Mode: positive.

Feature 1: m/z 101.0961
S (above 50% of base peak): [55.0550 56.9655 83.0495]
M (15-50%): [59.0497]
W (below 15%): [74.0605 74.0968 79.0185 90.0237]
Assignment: Best ion formula, uncertain: C6H13O+. This scan alone may not settle the call. Much of the strong signal is not assigned to this ion. Elutes at 0.1 min.

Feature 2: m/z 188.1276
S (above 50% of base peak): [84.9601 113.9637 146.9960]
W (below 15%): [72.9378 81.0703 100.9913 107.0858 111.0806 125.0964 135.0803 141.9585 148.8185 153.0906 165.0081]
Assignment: Ion C9H18NO3+, likely [M+NH4]+ of C9H14O3; structure open. Much of the strong signal is not assigned to this ion. Elutes at 0.9 min.

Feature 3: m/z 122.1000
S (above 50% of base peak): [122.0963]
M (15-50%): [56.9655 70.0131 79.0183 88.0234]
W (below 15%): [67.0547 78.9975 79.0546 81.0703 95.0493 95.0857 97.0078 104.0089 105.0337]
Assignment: No formula scored well. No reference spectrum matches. Elutes at 0.3 min.

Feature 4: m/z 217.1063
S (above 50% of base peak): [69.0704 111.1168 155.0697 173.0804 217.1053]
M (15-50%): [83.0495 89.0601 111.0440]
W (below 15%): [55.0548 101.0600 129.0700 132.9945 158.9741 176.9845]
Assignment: Ion C10H17O5+, likely [M+H]+ of C10H16O5; structure open. Elutes at 0.2 min.
Peak assignments: 55.0548 C4H7+; 69.0704 C5H9+; 83.0495 C5H7O+; 89.0601 C4H9O2+; 101.0600 C5H9O2+; 111.0440 C6H7O2+; 111.1168 C8H15+; 155.0697 C8H11O3+ (loss of C2H6O2); 173.0804 C8H13O4+ (loss of C2H4O); 217.1053 C10H17O5+ (precursor)
Chance of each structure: Lactone G (AA-DEG), O=C1CCCCC(=O)OCCOCCO1 as [M+H]+ (30%); bis(2-hydroxyethyl) hexanedioate, O=C(CCCCC(=O)OCCO)OCCO as [M+H-H2O]+ (10%); 6-[2-(2-hydroxyethoxy)ethoxy]-6-oxohexanoic acid, O=C(O)CCCCC(=O)OCCOCCO as [M+H-H2O]+ (3%); not listed (57%)

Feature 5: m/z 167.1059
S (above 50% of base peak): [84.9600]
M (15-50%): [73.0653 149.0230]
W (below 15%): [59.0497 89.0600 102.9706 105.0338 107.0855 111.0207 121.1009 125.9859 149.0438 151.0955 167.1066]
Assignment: Ion C10H15O2+, likely [M+H]+ of C10H14O2; structure open. Much of the strong signal is not assigned to this ion. Elutes at 0.7 min.

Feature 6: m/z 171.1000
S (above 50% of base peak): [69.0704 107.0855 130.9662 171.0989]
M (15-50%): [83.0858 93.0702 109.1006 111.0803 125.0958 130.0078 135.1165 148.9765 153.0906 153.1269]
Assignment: Losses from the precursor: H2O to 153.0906, CH2O2 to 125.0958, C2H4O2 to 111.0803, CH2O2 + H2O to 107.0855. Low-mass fragments fit 109.1006 C8H13+, 107.0855 C8H11+, 93.0702 C7H9+, 83.0858 C6H11+. No formula scored well. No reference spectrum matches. Elutes at 0.5 min.

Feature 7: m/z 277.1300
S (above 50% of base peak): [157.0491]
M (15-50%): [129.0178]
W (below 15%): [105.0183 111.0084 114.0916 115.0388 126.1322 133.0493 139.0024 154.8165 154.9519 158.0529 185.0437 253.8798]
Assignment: Low-mass fragments fit 115.0388 C5H7O3+. Candidate ion formulas, none certain: C13H17N4O3+ (55% of fragment height). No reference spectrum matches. Elutes at 0.4 min.

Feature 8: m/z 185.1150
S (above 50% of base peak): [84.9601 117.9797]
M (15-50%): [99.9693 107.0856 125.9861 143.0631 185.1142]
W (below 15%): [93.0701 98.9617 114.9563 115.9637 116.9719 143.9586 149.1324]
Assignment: No formula scored well. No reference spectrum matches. Elutes at 0.3 min.

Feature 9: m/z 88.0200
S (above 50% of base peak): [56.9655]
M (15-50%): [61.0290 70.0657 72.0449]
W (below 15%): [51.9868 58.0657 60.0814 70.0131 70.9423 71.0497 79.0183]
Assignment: No formula scored well. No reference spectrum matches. Elutes at 0.3 min.

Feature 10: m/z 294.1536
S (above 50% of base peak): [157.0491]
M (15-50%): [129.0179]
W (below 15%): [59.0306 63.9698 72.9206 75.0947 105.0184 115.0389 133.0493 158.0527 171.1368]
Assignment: [M+NH4]+ of C12H20O7, probably Triethyl citrate, CCOC(=O)CC(O)(CC(=O)OCC)C(=O)OCC. Class: Carboxylic acids and derivatives. Elutes at 0.4 min.
Peak assignments: 115.0389 C5H7O3+; 129.0179 C5H5O4+; 157.0491 C7H9O4+
Chance of each structure for C12H20O7 [M+NH4]+: Triethyl citrate, CCOC(=O)CC(O)(CC(=O)OCC)C(=O)OCC (88%); not listed (12%)

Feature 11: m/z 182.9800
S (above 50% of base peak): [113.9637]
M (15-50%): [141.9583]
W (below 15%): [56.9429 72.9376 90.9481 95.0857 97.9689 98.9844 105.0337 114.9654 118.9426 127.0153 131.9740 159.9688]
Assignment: Reads as inorganic or metal-containing ion. Elutes at 0.1 min.

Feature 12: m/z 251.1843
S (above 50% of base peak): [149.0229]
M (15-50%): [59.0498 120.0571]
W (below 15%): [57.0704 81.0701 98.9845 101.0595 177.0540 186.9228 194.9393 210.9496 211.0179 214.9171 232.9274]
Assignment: Best ion formula, uncertain: C12H27O5+. This spectrum alone may not be enough to confirm it. Much of the strong signal is not assigned to this ion. Elutes at 0.1 min.

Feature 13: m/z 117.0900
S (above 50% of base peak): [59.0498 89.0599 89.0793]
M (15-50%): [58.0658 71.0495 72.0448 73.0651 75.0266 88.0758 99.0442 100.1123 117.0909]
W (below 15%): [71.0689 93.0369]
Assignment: Composition C6H13O2+; not identified further. Much of the strong signal is not assigned to this ion. Elutes at 0.4 min.

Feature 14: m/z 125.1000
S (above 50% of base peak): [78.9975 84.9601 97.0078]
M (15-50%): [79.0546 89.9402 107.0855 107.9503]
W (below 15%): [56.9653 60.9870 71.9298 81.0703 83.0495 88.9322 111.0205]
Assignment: No formula scored well. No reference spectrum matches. Elutes at 0.8 min.

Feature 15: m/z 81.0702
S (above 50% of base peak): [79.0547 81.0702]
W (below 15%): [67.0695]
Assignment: Best ion formula, uncertain: C6H9+. Elutes at 0.5 min.

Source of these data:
Organisms in the study include: Bacteria, Fungi
MS platform: Q Exactive Plus
Setting: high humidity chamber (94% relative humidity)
Material: building material coupon swab
Project: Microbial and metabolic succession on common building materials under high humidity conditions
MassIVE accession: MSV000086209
